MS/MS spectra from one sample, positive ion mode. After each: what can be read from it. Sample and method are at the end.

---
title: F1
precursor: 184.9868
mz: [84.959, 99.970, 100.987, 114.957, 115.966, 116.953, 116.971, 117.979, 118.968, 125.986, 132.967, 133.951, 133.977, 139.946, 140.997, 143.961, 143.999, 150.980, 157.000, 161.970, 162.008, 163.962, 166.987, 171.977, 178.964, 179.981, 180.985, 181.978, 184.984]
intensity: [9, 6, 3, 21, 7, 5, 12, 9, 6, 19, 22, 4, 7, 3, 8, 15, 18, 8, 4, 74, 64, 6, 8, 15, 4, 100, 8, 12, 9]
Reads as inorganic or metal-containing ion. This scan alone may not settle the call. Retention 10.0 min.

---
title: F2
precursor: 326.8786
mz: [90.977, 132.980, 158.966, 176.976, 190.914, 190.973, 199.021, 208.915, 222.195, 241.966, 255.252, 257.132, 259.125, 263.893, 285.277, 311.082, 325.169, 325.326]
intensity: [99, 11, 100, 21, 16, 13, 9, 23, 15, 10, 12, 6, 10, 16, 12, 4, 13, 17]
Reads as salt cluster ion (C2H6O6Cl2Na4K+). This scan alone may not settle the call. Retention 9.6 min.

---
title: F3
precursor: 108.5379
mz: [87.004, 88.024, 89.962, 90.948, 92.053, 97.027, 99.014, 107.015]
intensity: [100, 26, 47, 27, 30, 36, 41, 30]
Reads as inorganic or metal-containing ion. This scan alone may not settle the call. Retention 10.0 min.

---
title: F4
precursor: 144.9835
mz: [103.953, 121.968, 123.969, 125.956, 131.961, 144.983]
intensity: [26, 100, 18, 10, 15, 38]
Tentative composition C5H2N2NaS+. This scan alone may not settle the call. Much of the strong signal is not assigned to this ion. Retention 9.6 min.

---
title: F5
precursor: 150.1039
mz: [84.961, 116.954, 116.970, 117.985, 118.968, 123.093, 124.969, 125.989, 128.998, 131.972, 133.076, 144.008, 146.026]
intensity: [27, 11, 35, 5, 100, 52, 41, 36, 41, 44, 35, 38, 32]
Tentative composition C8H12N3+. This scan alone may not settle the call. Much of the strong signal is not assigned to this ion. Retention 10.0 min.

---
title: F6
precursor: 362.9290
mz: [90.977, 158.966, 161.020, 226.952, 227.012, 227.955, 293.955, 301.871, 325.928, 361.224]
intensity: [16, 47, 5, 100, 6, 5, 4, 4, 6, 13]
Reads as inorganic or metal-containing ion. Retention 9.8 min.

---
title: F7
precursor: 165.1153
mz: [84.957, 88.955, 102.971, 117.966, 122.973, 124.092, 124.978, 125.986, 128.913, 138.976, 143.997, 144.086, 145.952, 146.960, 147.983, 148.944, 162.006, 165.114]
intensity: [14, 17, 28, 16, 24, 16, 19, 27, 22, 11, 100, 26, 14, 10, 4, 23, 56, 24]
Tentative composition C8H13N4+. This scan alone may not settle the call. Much of the strong signal is not assigned to this ion. Retention 10.0 min.

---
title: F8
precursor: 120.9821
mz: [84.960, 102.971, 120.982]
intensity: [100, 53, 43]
Precursor loses H2O to 102.971, 2 H2O to 84.960. No formula scored well. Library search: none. Retention 10.0 min.

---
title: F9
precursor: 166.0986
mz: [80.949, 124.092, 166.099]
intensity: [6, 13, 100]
Tentative composition C8H12N3O+. This scan alone may not settle the call. Retention 9.8 min.

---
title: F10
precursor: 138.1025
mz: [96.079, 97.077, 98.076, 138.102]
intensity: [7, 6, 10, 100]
Composition C7H12N3+; not identified further. Retention 9.9 min.
Fragment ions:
- 96.079 C6H10N+ (loss of CH2N2)
- 97.077 C5H9N2+ (loss of C2H3N)
- 138.102 C7H12N3+ precursor

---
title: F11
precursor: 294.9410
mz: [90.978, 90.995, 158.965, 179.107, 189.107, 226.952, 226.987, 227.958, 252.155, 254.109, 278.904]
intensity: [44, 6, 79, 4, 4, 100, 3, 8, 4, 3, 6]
Reads as salt cluster ion (C4O4F6Na3+). Retention 10.0 min.

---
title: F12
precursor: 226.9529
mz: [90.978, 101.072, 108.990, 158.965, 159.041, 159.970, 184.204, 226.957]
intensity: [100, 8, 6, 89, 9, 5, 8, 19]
Reads as salt cluster ion (C3H3O6Na4+). Retention 9.9 min.

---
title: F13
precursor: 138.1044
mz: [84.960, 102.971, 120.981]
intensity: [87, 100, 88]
Ion C7H12N3+, likely [M+H]+ of C7H11N3; structure open. Much of the strong signal is not assigned to this ion. Retention 10.0 min.

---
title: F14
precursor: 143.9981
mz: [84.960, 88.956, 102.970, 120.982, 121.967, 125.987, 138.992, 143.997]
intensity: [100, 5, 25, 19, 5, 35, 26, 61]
Reads as inorganic or metal-containing ion. Retention 10.0 min.

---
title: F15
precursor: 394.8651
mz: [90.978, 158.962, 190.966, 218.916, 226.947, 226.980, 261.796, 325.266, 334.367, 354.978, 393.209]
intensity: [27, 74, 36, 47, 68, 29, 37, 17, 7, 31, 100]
Reads as inorganic or metal-containing ion. Retention 9.9 min.

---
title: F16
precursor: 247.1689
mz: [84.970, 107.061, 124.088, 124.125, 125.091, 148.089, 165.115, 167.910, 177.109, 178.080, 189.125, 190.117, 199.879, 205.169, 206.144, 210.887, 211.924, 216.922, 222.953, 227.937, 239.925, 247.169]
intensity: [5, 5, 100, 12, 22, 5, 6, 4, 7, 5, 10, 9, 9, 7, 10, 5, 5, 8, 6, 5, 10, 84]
Tentative composition C16H23O2+. Retention 10.0 min.

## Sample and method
Organism or sample type: Homo sapiens
MS platform: maXis
Clinical group: healthy
Method: C18 reverse phase, ESI positive, maXis
Extract: ethanol-water 1:1
Material: facial skin swab
Dataset: Shiseido skin samples
Tags: skin, beauty products
